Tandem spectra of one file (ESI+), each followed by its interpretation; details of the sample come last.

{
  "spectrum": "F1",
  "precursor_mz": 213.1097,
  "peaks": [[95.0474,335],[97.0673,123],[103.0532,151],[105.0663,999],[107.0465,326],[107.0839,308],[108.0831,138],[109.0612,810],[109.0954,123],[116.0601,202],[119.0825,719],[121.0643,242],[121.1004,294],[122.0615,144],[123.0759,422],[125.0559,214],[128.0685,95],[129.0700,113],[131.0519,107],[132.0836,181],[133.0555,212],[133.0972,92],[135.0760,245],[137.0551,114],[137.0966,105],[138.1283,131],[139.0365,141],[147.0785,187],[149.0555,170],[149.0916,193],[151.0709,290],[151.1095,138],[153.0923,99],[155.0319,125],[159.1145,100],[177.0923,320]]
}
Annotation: Fragments with one fitting formula: 149.0916 C5H13N2O3+. Observed at 1.1 min.

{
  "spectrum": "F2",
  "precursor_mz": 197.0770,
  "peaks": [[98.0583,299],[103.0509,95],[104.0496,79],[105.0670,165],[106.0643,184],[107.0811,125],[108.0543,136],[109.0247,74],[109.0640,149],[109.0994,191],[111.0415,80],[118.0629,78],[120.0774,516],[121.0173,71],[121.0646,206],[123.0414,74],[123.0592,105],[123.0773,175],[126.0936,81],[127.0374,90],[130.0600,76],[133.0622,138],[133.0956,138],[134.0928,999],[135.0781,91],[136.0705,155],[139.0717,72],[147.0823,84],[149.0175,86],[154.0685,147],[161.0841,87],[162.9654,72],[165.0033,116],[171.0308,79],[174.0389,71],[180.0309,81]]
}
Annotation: Tentative composition C8H14NaO4+. A better scan would help confirm this. Observed at 1.2 min.
Chance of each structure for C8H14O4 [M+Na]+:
  Dimethyl adipate, COC(=O)CCCCC(=O)OC: 34%
  other: 66%
Peaks:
  135.0781 C7H12NaO+ loss of CH2O3
  133.0622 C7H10NaO+ loss of CH2O2 + H2O
  127.0374 C4H8NaO3+ loss of C4H6O
  123.0773 C6H12NaO+ loss of C2H2O3
  123.0414 C5H8NaO2+ loss of C3H6O2
  121.0646 C8H9O+ loss of H5NaO3
  111.0415 C4H8NaO2+ loss of C4H6O2
  109.0640 C7H9O+ loss of CH5NaO3

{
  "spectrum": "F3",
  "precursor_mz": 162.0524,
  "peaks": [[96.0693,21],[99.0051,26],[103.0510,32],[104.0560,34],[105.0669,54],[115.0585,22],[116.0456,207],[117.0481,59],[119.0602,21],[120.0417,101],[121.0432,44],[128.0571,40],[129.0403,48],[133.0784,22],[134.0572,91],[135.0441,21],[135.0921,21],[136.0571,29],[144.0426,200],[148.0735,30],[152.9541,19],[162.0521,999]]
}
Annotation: Composition C7H9NNaO2+; not identified further. A better scan would help confirm this. Observed at 1.2 min.

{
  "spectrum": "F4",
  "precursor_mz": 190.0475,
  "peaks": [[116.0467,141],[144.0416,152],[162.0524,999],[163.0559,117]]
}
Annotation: Tentative formulas, best first: C8H9NNaO3+ (score 0.16, explains 77%). Mass differences fit CO to 162.0524, CH2O2 to 144.0416, C2H2O3 to 116.0467. Observed at 1.2 min.

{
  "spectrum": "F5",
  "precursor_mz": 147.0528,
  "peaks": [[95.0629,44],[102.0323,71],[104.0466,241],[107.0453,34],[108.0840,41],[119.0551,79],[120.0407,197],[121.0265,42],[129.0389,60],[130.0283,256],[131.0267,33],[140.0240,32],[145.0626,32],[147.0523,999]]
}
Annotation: Tentative composition C6H8N2NaO+. A better scan would help confirm this. Observed at 1.4 min.

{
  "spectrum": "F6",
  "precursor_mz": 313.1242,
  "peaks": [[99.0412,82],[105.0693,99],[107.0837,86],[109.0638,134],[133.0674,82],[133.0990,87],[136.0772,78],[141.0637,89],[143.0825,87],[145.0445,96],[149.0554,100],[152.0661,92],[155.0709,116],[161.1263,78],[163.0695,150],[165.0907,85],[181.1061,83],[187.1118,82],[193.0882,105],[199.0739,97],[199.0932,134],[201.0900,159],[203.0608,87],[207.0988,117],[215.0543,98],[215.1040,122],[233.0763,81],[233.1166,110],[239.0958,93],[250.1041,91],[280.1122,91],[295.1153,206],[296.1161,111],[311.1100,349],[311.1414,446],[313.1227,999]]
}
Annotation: Fragments with one fitting formula: 155.0709 C8H11O3+, 105.0693 C8H9+. Observed at 1.4 min.

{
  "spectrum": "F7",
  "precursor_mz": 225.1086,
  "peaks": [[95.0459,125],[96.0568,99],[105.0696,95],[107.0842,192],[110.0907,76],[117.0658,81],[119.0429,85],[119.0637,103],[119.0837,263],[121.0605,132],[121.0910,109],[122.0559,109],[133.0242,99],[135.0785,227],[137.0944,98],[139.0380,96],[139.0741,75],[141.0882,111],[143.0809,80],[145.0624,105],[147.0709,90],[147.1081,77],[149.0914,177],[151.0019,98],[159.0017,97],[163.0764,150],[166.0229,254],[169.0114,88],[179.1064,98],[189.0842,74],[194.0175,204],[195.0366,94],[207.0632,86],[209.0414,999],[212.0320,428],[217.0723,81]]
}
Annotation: Fragments with one fitting formula: 149.0914 C5H13N2O3+, 117.0658 C4H9N2O2+. Observed at 1.6 min.

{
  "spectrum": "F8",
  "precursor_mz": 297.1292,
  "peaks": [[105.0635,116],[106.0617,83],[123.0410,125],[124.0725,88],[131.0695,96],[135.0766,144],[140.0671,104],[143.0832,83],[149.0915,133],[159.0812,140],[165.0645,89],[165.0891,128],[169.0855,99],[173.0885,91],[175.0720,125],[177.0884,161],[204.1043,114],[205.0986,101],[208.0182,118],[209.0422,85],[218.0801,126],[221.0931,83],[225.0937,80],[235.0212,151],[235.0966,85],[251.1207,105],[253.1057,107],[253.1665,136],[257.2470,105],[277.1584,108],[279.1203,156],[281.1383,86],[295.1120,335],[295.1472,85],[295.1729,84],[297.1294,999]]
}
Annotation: Mass differences fit C6H10O5 to 135.0766. Fragments with one fitting formula: 149.0915 C5H13N2O3+. Observed at 1.6 min.

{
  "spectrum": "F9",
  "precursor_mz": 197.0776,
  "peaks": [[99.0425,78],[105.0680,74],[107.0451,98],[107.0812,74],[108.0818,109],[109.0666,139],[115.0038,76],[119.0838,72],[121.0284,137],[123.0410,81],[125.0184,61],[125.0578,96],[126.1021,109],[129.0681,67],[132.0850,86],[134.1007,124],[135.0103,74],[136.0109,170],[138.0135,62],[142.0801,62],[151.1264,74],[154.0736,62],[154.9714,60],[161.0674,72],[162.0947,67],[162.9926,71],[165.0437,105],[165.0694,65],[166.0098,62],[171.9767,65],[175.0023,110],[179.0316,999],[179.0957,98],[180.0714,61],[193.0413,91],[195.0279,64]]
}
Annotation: Fragments with one fitting formula: 126.1021 C6H12N3+, 107.0812 C3H11N2O2+. Observed at 1.7 min.

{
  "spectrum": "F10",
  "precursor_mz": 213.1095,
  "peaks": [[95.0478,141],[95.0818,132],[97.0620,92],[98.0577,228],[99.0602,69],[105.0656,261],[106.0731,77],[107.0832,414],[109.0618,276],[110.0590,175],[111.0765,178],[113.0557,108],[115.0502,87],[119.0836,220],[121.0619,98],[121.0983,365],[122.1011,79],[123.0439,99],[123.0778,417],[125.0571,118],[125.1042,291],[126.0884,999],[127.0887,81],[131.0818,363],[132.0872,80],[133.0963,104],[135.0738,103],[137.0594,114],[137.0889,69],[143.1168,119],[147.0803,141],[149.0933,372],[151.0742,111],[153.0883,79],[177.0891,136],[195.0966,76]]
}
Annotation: Tentative composition C9H18NaO4+. This spectrum alone may not be enough to confirm it. Observed at 2.1 min.

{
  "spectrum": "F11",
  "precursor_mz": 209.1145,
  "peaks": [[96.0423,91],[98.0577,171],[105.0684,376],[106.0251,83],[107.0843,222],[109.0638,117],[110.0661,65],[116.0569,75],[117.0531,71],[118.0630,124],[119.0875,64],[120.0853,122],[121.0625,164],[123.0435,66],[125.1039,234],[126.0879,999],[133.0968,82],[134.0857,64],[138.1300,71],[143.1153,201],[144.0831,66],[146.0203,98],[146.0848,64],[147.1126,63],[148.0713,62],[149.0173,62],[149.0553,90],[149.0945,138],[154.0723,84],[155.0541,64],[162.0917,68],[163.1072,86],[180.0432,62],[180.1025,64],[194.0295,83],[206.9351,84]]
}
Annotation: Tentative composition C10H18NaO3+. This spectrum alone may not be enough to confirm it. Some main peaks are unassigned, so the spectrum may be mixed. Observed at 2.1 min.

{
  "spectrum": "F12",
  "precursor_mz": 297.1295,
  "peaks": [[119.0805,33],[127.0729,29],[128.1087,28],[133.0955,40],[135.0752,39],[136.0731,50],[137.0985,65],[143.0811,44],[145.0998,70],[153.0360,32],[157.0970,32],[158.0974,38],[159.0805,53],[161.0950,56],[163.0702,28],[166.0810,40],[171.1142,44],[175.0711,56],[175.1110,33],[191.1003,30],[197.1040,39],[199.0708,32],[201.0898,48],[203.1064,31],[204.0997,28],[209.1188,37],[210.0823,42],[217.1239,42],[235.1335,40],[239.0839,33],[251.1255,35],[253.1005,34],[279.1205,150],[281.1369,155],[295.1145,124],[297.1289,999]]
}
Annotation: Fragments with one fitting formula: 157.0970 C7H13N2O2+, 143.0811 C6H11N2O2+. Observed at 2.2 min.

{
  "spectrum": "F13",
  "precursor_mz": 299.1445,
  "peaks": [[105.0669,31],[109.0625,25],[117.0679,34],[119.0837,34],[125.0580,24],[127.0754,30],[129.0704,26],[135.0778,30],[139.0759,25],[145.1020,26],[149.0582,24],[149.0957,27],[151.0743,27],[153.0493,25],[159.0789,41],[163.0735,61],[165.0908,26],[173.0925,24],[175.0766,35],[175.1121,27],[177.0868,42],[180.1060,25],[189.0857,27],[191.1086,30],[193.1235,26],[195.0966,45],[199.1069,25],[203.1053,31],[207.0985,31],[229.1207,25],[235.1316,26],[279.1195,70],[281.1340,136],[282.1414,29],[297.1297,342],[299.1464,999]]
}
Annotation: Tentative composition C13H24NaO6+. A better scan would help confirm this. Observed at 2.3 min.

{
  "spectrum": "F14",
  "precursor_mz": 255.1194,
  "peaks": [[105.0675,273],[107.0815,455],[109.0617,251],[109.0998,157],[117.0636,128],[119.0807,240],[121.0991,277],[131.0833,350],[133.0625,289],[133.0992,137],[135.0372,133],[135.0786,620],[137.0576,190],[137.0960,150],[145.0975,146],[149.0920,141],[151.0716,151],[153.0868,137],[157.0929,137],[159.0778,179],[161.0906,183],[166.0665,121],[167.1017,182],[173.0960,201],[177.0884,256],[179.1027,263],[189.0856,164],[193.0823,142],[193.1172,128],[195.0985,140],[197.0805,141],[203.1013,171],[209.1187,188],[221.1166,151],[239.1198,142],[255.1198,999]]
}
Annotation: Mass differences fit C2H4O2 to 195.0985, C6H10O4 to 109.0617. Fragments with one fitting formula: 149.0920 C5H13N2O3+, 119.0807 C4H11N2O2+, 107.0815 C3H11N2O2+. Observed at 2.3 min.

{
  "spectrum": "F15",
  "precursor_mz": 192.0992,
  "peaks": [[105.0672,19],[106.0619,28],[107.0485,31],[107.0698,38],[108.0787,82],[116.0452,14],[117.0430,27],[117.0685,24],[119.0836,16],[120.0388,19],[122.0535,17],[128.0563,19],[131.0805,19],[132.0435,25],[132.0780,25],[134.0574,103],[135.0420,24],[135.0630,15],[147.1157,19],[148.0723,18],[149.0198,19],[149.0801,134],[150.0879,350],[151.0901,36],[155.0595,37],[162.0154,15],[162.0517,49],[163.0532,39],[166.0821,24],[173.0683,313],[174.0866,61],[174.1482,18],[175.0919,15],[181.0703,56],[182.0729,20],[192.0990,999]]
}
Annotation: Tentative composition C9H15NNaO2+. A better scan would help confirm this. Observed at 2.4 min.
Peaks:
  192.0990 C9H15NNaO2+ (precursor)
  162.0517 C7H9NNaO2+ loss of C2H6
  150.0879 C7H13NNaO+ loss of C2H2O
  148.0723 C7H11NNaO+ loss of C2H4O
  135.0420 C6H8NaO2+ loss of C3H7N
  134.0574 C6H9NNaO+ loss of C3H6O
  132.0780 C7H11NNa+ loss of C2H4O2
  108.0787 C5H11NNa+ loss of C4H4O2
  107.0485 C7H7O+ loss of C2H8NNaO
  106.0619 C5H9NNa+ loss of C4H6O2

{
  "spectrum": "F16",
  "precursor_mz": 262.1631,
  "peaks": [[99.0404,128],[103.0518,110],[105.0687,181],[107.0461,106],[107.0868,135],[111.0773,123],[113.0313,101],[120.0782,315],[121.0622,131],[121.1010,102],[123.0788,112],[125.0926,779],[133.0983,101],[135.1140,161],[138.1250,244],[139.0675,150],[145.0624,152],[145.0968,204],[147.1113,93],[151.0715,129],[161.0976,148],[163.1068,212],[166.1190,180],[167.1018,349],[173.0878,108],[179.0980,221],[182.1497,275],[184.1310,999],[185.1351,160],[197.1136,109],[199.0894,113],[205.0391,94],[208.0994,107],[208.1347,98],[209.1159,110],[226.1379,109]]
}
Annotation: Tentative composition C12H24NO5+. A better scan would help confirm this. Some main peaks are unassigned, so the spectrum may be mixed. Observed at 2.4 min.

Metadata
Organism: Atta texana
MS platform: maXis
Setting: fungus garden layer D
Material: fungus garden
Extract: dichloromethane-methanol (2:1)
Method: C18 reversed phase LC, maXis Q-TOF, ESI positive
Data set: 3D Atta texana fungus garden deconstruction - raw data
Repository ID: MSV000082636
